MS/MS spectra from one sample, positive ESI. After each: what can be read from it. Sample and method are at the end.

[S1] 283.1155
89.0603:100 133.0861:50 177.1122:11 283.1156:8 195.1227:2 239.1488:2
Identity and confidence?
Tentative composition C12H20NaO6+. Elutes at 177 s.
Peaks: 89.0603 C4H9O2+; 133.0861 C6H13O3+; 177.1122 C8H17O4+; 283.1156 precursor

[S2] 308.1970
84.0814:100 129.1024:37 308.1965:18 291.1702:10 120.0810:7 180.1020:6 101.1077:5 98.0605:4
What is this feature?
[M+H]+ of C16H25N3O3; a weak lead is COC(=O)C(Cc1ccccc1)NC(=O)C(N)CCCCN or something close to it. Likely class: Carboxylic acids and derivatives. Elutes at 159 s.
Chance of each structure for C16H25N3O3 [M+H]+: COC(=O)C(Cc1ccccc1)NC(=O)C(N)CCCCN, p=68%; 2-[[(2R)-2,6-diaminohexanoyl]amino]-4-phenylbutanoic acid, NCCCCC(N)C(=O)NC(CCc1ccccc1)C(=O)O, p=4%; none of these, p=28%
Peaks: 84.0814 C5H10N+; 98.0605 C5H8NO+; 101.1077 C5H13N2+; 120.0810 C8H10N+; 129.1024 C6H13N2O+; 180.1020 C10H14NO2+; 291.1702 C16H23N2O3+ loss of NH3; 308.1965 precursor

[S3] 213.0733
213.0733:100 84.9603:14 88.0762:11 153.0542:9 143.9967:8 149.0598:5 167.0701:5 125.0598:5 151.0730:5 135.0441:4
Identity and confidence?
No annotation. Elutes at 147 s.

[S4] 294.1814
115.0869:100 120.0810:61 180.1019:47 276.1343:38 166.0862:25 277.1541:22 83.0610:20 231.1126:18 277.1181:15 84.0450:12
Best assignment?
Tentative composition C15H24N3O3+. This spectrum alone may not be enough to confirm it. Elutes at 152 s.
Chance of each structure for C15H23N3O3 [M+H]+: Lysylphenylalanine, NCCCCC(N)C(=O)NC(Cc1ccccc1)C(=O)O, p=30%; phenylalanyllysine, NCCCCC(NC(=O)C(N)Cc1ccccc1)C(=O)O, p=3%; none of these, p=67%
Peaks: 83.0610 C4H7N2+; 84.0450 C4H6NO+; 115.0869 C5H11N2O+; 120.0810 C8H10N+; 166.0862 C9H12NO2+; 180.1019 C10H14NO2+; 231.1126 C13H15N2O2+ loss of C2H9NO

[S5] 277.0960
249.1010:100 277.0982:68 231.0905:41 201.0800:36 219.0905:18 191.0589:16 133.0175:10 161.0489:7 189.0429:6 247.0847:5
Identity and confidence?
Probably not a sample metabolite as such: calcium adduct ion, CaC10H21O6+. Elutes at 194 s.

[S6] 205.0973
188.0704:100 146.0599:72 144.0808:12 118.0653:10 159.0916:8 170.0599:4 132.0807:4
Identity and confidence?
[M+H]+ of C11H12N2O2, probably Tryptophan, NC(Cc1c[nH]c2ccccc12)C(=O)O. Likely class: Indoles and derivatives. Elutes at 158 s.
Chance of each structure for C11H12N2O2 [M+H]+: Tryptophan, NC(Cc1c[nH]c2ccccc12)C(=O)O, p=84%; none of these, p=16%
Peaks: 118.0653 C8H8N+ (*c1c[nH]c2ccccc12); 132.0807 C9H10N+ (*Cc1c[nH]c2ccccc12); 144.0808 C10H10N+ loss of CH3NO2; 146.0599 C9H8NO+ loss of C2H5NO; 159.0916 C10H11N2+ tryptophan immonium; 170.0599 C11H8NO+ loss of H2O + NH3; 188.0704 C11H10NO2+ loss of NH3

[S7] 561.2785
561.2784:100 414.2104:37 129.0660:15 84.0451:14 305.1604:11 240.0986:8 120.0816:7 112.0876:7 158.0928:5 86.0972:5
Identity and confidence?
Tentative composition C25H37N8O7+. Elutes at 195 s.
Peaks: 84.0451 C4H6NO+; 86.0972 C5H12N+; 112.0876 C5H10N3+; 120.0816 C8H10N+; 129.0660 C5H9N2O2+; 158.0928 C6H12N3O2+; 240.0986 C10H14N3O4+; 305.1604 C14H25O7+; 414.2104 C16H28N7O6+; 561.2784 precursor

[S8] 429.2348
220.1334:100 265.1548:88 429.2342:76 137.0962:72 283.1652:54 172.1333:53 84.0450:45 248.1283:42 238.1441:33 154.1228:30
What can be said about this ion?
Ion C19H33N4O7+, likely [M+H]+ of C19H32N4O7; structure open. Likely class: Carboxylic acids and derivatives. Elutes at 172 s.
Peaks: 84.0450 C4H6NO+; 137.0962 C9H13O+; 154.1228 C9H16NO+; 172.1333 C9H18NO2+; 220.1334 C13H18NO2+; 238.1441 C13H20NO3+; 248.1283 C14H18NO3+; 265.1548 C14H21N2O3+; 283.1652 C14H23N2O4+; 429.2342 precursor

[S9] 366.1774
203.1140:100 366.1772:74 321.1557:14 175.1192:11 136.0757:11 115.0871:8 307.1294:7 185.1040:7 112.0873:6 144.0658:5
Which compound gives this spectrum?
Ion C16H24N5O5+, likely [M+H]+ of C16H23N5O5; structure open. Elutes at 132 s.
Chance of each structure for C16H23N5O5 [M+H]+: CC(NC(=O)C(N)Cc1ccc(O)cc1)C(=O)NCC(=O)NCC(N)=O, p=10%; none of these, p=90%
Peaks: 112.0873 C5H10N3+; 115.0871 C5H11N2O+; 136.0757 C8H10NO+; 144.0658 C6H10NO3+; 175.1192 C6H15N4O2+; 185.1040 C7H13N4O2+; 203.1140 C7H15N4O3+; 307.1294 C15H19N2O5+ loss of CH5N3; 321.1557 C15H21N4O4+ loss of CH3NO; 366.1772 precursor

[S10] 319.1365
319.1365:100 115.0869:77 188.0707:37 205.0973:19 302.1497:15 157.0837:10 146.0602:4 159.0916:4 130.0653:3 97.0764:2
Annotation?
Losses from the precursor: C6H10O5 to 157.0837. Small ions: 115.0869 C5H11N2O+. Elutes at 130 s.

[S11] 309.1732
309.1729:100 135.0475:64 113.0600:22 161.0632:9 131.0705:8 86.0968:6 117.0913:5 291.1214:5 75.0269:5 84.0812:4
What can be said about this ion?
Tentative composition C14H29O5S+. Elutes at 196 s.
Peaks: 75.0269 C3H7S+; 113.0600 C6H9O2+; 117.0913 C6H13O2+; 131.0705 C6H11O3+; 135.0475 C5H11O2S+; 161.0632 C7H13O2S+; 309.1729 precursor

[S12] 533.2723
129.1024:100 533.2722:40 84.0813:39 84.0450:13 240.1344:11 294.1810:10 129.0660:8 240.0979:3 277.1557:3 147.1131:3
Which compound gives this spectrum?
Ion C25H37N6O7+, likely [M+H]+ of C25H36N6O7; structure open. Elutes at 185 s.
Chance of each structure for C25H36N6O7 [M+H]+: NCCCCC(NC(=O)C(CCC(N)=O)NC(=O)C1CCC(=O)N1)C(=O)NC(Cc1ccccc1)C(=O)O (in silico), p=21%; none of these, p=79%
Peaks: 84.0450 C4H6NO+; 84.0813 C5H10N+; 129.0660 C5H9N2O2+; 129.1024 C6H13N2O+; 240.1344 C11H18N3O3+; 294.1810 C13H22N6O2+•; 533.2722 precursor

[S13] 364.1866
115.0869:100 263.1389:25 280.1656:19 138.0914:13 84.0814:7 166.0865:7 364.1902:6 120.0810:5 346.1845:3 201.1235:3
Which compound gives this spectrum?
Ion C18H26N3O5+, likely [M+H]+ of C18H25N3O5; structure open. Likely class: Carboxylic acids and derivatives. Elutes at 140 s.
Chance of each structure for C18H25N3O5 [M+H]+: CC=CC(=O)NC(CCCN)C(=O)NC(Cc1ccc(O)cc1)C(=O)O (in silico), p=8%; CC=CC(=O)NC(Cc1ccc(O)cc1)C(=O)NC(CCCN)C(=O)O (in silico), p=3%; none of these, p=89%
Peaks: 84.0814 C5H10N+; 115.0869 C5H11N2O+; 120.0810 C8H10N+; 138.0914 C8H12NO+; 166.0865 C9H12NO2+; 263.1389 C14H19N2O3+; 280.1656 C14H22N3O3+ loss of C4H4O2; 364.1902 precursor

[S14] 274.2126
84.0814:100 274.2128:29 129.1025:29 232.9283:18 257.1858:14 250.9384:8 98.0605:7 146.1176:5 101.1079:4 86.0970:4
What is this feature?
Ion C13H28N3O3+, likely [M+H]+ of C13H27N3O3; structure open. Elutes at 128 s.
Peaks: 84.0814 C5H10N+; 98.0605 C5H8NO+; 129.1025 C6H13N2O+; 146.1176 C7H16NO2+; 257.1858 C13H25N2O3+ loss of NH3; 274.2128 precursor

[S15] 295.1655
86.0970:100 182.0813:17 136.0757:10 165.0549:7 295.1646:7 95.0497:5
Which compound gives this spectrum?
[M+H]+ of C15H22N2O4; a weak lead is H-Leu-Tyr-OH, CC(C)CC(N)C(=O)NC(Cc1ccc(O)cc1)C(=O)O or something close to it. Likely class: Carboxylic acids and derivatives. Elutes at 172 s.
Chance of each structure for C15H22N2O4 [M+H]+: H-Leu-Tyr-OH, CC(C)CC(N)C(=O)NC(Cc1ccc(O)cc1)C(=O)O, p=65%; Ile-Tyr, CCC(C)C(N)C(=O)NC(Cc1ccc(O)cc1)C(=O)O, p=11%; none of these, p=24%
Peaks: 86.0970 C5H12N+; 95.0497 C6H7O+; 136.0757 C8H10NO+; 165.0549 C9H9O3+; 182.0813 C9H12NO3+; 295.1646 precursor

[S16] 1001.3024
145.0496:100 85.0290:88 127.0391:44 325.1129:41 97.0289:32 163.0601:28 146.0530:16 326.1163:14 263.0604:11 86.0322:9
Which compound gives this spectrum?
Small ions: 127.0391 C6H7O3+, 97.0289 C5H5O2+, 85.0290 C4H5O2+. Elutes at 134 s.

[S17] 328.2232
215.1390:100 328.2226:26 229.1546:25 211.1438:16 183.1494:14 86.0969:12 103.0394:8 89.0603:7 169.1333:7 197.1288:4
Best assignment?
[M+H]+ of C16H29N3O4; a weak lead is CCC(C)C(NC(=O)C1CCCN1C(=O)C(N)C(C)C)C(=O)O or something close to it. Elutes at 214 s.
Chance of each structure for C16H29N3O4 [M+H]+: Ile-Pro-Val, CCC(C)C(N)C(=O)N1CCCC1C(=O)NC(C(=O)O)C(C)C, p=28%; Leu-Pro-Val, CC(C)CC(N)C(=O)N1CCCC1C(=O)NC(C(=O)O)C(C)C, p=14%; Diprotin B, CC(C)CC(NC(=O)C1CCCN1C(=O)C(N)C(C)C)C(=O)O, p=8%; CCC(C)C(NC(=O)C1CCCN1C(=O)C(N)C(C)C)C(=O)O, p=6%; none of these, p=44%
Peaks: 86.0969 C5H12N+; 103.0394 C4H7O3+; 169.1333 C9H17N2O+; 183.1494 C10H19N2O+; 197.1288 C10H17N2O2+; 211.1438 C11H19N2O2+; 215.1390 C10H19N2O3+; 229.1546 C11H21N2O3+ loss of C5H9NO; 328.2226 precursor

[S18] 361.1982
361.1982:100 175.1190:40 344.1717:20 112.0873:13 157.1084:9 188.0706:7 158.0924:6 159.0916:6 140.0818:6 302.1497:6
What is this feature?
[M+H]+ of C17H24N6O3; a weak lead is N=C(N)NCCCC(N)C(=O)NC(Cc1c[nH]c2ccccc12)C(=O)O or something close to it. Likely class: Carboxylic acids and derivatives. Elutes at 144 s.
Chance of each structure for C17H24N6O3 [M+H]+: N=C(N)NCCCC(N)C(=O)NC(Cc1c[nH]c2ccccc12)C(=O)O, p=57%; NC(N)=NCCCC(N)C(=O)OC(=O)C(N)Cc1c[nH]c2ccccc12, p=5%; none of these, p=38%
Peaks: 112.0873 C5H10N3+; 140.0818 C6H10N3O+; 157.1084 C6H13N4O+; 158.0924 C6H12N3O2+; 159.0916 C10H11N2+; 175.1190 C6H15N4O2+; 188.0706 C11H10NO2+; 302.1497 C14H18N6O2+•; 344.1717 C17H22N5O3+ loss of NH3; 361.1982 precursor

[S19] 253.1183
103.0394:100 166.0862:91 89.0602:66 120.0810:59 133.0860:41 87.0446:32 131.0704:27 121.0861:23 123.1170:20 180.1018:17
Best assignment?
[M+H]+ of C12H16N2O4; a weak lead is Ser-phe, NC(CO)C(=O)NC(Cc1ccccc1)C(=O)O or something close to it. Elutes at 147 s.
Chance of each structure for C12H16N2O4 [M+H]+: Ser-phe, NC(CO)C(=O)NC(Cc1ccccc1)C(=O)O, p=65%; none of these, p=35%
Peaks: 87.0446 C4H7O2+; 89.0602 C4H9O2+; 103.0394 C4H7O3+; 120.0810 C8H10N+; 123.1170 C9H15+; 131.0704 C6H11O3+; 133.0860 C6H13O3+; 166.0862 C9H12NO2+ loss of C3H5NO2; 180.1018 C10H14NO2+ loss of C2H3NO2

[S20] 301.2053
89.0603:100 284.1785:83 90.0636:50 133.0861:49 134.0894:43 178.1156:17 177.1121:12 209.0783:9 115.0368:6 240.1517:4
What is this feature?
Tentative composition C12H30NO7+. The selected precursor is its M+1 isotope peak. Elutes at 173 s.

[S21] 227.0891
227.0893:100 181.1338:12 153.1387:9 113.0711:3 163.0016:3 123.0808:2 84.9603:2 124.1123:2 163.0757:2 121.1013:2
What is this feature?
Tentative composition C9H16NaO5+. This spectrum alone may not be enough to confirm it. Elutes at 191 s.

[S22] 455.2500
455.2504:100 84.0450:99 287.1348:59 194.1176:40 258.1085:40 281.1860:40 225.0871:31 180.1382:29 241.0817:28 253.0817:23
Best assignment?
Small ions: 84.0450 C4H6NO+. Commonly read as 84.0450 (glutamate or glutamine fragment), though other structures fit. Elutes at 146 s.

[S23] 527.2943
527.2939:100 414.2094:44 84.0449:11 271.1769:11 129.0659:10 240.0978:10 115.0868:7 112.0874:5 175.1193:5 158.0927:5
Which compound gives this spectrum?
Small ions: 158.0927 C6H12N3O2+, 129.0659 C5H9N2O2+, 115.0868 C5H11N2O+, 112.0874 C5H10N3+, 84.0449 C4H6NO+. Commonly read as 84.0449 (glutamate or glutamine fragment), though other structures fit. Elutes at 169 s.

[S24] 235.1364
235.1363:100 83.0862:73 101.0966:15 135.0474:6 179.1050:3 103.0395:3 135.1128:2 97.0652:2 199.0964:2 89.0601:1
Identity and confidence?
Tentative formulas, best first: C11H23O3S+ 0.87. The first would be C11H22O3S as [M+H]+. Under C11H23O3S+: main product ions: 135.0474 C5H11O2S+, 101.0966 C6H13O+, 83.0862 C6H11+. Elutes at 154 s.

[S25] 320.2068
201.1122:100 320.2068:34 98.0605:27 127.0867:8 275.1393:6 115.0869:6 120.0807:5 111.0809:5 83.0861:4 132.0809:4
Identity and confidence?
Tentative composition C15H30NO6+. This ion alone may not settle the call. Elutes at 203 s.
Peaks: 83.0861 C6H11+; 98.0605 C5H8NO+; 111.0809 C7H11O+; 120.0807 C8H10N+; 201.1122 C10H17O4+; 320.2068 precursor

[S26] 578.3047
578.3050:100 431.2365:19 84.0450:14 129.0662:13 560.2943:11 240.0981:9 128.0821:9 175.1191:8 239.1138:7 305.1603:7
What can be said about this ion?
Ion C25H40N9O7+, likely [M+H]+ of C25H39N9O7; structure open. Likely class: Polypeptides. Elutes at 134 s.
Peaks: 84.0450 C4H6NO+; 128.0821 C5H10N3O+; 129.0662 C5H9N2O2+; 175.1191 C6H15N4O2+; 240.0981 C10H14N3O4+; 305.1603 C14H25O7+; 431.2365 C16H31N8O6+; 560.2943 C25H38N9O6+ loss of H2O; 578.3050 precursor

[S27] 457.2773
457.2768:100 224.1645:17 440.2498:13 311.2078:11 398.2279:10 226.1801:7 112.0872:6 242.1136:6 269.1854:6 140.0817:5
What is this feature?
Small ions: 112.0872 C5H10N3+. Elutes at 158 s.

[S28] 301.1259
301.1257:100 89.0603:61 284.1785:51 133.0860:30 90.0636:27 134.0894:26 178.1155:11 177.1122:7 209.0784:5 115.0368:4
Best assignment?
Small ions: 133.0860 C6H13O3+, 89.0603 C4H9O2+. Commonly read as 133.0860 (polyethylene glycol unit), 89.0603 (polyethylene glycol unit), though other structures fit. Elutes at 169 s.

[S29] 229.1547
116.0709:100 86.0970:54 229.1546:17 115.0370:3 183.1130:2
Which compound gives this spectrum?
[M+H]+ of C11H20N2O3; a weak lead is H-Ile-Pro-OH, CCC(C)C(N)C(=O)N1CCCC1C(=O)O or something close to it. Elutes at 142 s.
Chance of each structure for C11H20N2O3 [M+H]+: H-Ile-Pro-OH, CCC(C)C(N)C(=O)N1CCCC1C(=O)O, p=18%; Leucylproline, CC(C)CC(N)C(=O)N1CCCC1C(=O)O, p=14%; none of these, p=68%
Peaks: 86.0970 C5H12N+; 116.0709 C5H10NO2+; 229.1546 precursor

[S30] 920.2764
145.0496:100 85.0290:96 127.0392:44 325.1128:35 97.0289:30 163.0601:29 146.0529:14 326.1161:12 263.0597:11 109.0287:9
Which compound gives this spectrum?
Tentative composition C49H46NO17+. Elutes at 130 s.
Peaks: 85.0290 C4H5O2+; 97.0289 C5H5O2+; 109.0287 C6H5O2+; 127.0392 C6H7O3+; 145.0496 C6H9O4+; 163.0601 C6H11O5+; 325.1128 C12H21O10+

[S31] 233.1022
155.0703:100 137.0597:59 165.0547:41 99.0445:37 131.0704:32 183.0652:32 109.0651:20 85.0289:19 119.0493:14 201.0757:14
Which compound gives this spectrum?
Tentative composition C10H17O6+. Elutes at 167 s.
Peaks: 85.0289 C4H5O2+; 99.0445 C5H7O2+; 109.0651 C7H9O+; 119.0493 C8H7O+; 131.0704 C6H11O3+; 137.0597 C8H9O2+ loss of C2H8O4; 155.0703 C8H11O3+ loss of C2H6O3; 165.0547 C9H9O3+ loss of CH8O3; 183.0652 C9H11O4+ loss of CH6O2; 201.0757 C9H13O5+ loss of CH4O

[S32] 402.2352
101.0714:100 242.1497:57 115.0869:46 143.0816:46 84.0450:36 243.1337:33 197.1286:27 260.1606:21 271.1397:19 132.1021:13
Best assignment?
Ion C17H32N5O6+, likely [M+H]+ of C17H31N5O6; structure open. Elutes at 162 s.
Peaks: 84.0450 C4H6NO+; 101.0714 C4H9N2O+; 115.0869 C5H11N2O+; 132.1021 C6H14NO2+; 143.0816 C6H11N2O2+; 197.1286 C10H17N2O2+; 242.1497 C11H20N3O3+; 243.1337 C9H17N5O3+•; 260.1606 C11H22N3O4+

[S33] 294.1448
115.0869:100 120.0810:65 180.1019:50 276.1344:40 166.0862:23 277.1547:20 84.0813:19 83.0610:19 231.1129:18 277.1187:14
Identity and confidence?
[M+H]+ of C14H19N3O4; a weak lead is Gln-Phe, NC(=O)CCC(N)C(=O)NC(Cc1ccccc1)C(=O)O or something close to it. Likely class: Carboxylic acids and derivatives. Elutes at 150 s.
Chance of each structure for C14H19N3O4 [M+H]+: Gln-Phe, NC(=O)CCC(N)C(=O)NC(Cc1ccccc1)C(=O)O, p=63%; NC(=O)CCC(N)C(=O)OC(=O)C(N)Cc1ccccc1, p=4%; none of these, p=33%
Peaks: 83.0610 C4H7N2+; 84.0813 C5H10N+; 115.0869 C5H11N2O+; 120.0810 C8H10N+; 166.0862 C9H12NO2+; 180.1019 C10H14NO2+; 231.1129 C13H15N2O2+ loss of CH5NO2; 276.1344 C14H18N3O3+ loss of H2O; 277.1187 C14H17N2O4+ loss of NH3

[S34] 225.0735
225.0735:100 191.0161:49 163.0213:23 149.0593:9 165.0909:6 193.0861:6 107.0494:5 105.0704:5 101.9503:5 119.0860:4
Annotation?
Ion formula C9H14NaO5+; adduct and structure open. This ion alone may not settle the call. Elutes at 157 s.

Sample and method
Sample origin: Pseudo-nitzschia antarctica
MS platform: Q Exactive
Material: cell extract
Method: Q Exactive, positive mode, top5 DDA
Extract: 20% methanol
Data set: Pseudonitzschia Cell Extracts 191228
